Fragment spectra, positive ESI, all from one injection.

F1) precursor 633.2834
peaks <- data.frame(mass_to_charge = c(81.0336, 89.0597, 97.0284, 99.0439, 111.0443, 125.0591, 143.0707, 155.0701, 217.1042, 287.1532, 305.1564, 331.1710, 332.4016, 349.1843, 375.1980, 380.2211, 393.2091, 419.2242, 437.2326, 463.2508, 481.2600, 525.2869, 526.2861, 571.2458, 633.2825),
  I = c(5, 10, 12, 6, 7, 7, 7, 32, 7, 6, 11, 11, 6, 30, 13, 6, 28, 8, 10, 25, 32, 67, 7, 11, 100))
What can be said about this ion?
Ion formula probably C27H42N6NaO10+. This ion alone may not settle the call. Eluted at 2.5 min.

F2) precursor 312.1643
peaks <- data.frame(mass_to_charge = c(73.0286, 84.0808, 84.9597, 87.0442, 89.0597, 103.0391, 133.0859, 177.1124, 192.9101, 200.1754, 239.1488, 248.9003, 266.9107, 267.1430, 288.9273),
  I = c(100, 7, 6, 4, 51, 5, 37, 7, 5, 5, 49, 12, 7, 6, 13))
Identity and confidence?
Ion formula probably C12H26NO8+. A better scan would help confirm this. Eluted at 2.5 min.
Candidates for C12H22O8 [M+NH4]+, with the chance of each: 9% O=COCCOCCOCCOCCOCCOC=O (in silico) | 4% O=C(O)CCOCCOCCOCCOCCC(=O)O | 87% other

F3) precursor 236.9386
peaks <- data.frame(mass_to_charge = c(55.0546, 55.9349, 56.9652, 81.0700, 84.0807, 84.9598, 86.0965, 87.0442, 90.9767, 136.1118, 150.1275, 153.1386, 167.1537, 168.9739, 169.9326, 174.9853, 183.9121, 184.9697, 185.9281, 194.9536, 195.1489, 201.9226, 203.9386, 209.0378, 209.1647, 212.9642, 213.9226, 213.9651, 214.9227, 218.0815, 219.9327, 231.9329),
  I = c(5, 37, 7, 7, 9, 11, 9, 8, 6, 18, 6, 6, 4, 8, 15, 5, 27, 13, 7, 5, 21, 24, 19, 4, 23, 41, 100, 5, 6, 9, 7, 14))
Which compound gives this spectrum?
Reads as inorganic or metal-containing ion. Eluted at 2.5 min.

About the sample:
Source: Homo sapiens
Acquired on: Q Exactive
Study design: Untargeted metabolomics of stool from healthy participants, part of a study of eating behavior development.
Extract: ethanol-water (9:1)
Method: C18 RP-UHPLC, Q Exactive, positive mode
Clinical group: healthy
Material: stool
Title: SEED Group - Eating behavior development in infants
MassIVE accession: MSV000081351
